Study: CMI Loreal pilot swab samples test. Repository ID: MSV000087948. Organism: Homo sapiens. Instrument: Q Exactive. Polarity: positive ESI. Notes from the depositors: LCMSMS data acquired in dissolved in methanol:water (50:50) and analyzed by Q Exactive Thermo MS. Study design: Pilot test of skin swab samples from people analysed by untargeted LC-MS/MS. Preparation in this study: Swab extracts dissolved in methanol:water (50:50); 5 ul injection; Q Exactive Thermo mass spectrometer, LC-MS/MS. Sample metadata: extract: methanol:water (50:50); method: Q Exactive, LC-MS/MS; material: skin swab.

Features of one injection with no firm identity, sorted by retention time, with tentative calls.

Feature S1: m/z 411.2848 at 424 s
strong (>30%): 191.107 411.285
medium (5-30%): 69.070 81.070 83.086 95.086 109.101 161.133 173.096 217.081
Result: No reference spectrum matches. Tentative formulas, best first: C22H39N2O5+ (79% of fragment height). By mass alone: 161.133 C12H17+, 109.101 C8H13+, 95.086 C7H11+, 83.086 C6H11+, 81.070 C6H9+, 69.070 C5H9+.

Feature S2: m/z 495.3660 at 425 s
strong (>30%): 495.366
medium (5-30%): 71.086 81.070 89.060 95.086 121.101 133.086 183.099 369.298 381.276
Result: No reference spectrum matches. No confident formula. By mass alone: 133.086 C6H13O3+, 121.101 C9H13+, 95.086 C7H11+, 89.060 C4H9O2+, 81.070 C6H9+, 71.086 C5H11+.

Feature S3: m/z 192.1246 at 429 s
strong (>30%): 110.072 [C5H8N3+ (loss of C4H6N2)] 135.117 149.082 [C7H9N4+ (loss of C2H5N)] 150.103 [C8H12N3+ (loss of CH2N2)] 151.098 [C7H11N4+ (loss of C2H3N)] 175.098 [C9H11N4+ (loss of NH3)] 192.125 [C9H14N5+ precursor]
medium (5-30%): 109.076 [C6H9N2+ (loss of C3H5N3)] 112.087 [C5H10N3+ (loss of C4H4N2)] 125.082 [C5H9N4+ (loss of C4H5N)]
Result: Best ion formula, uncertain: C9H14N5+.
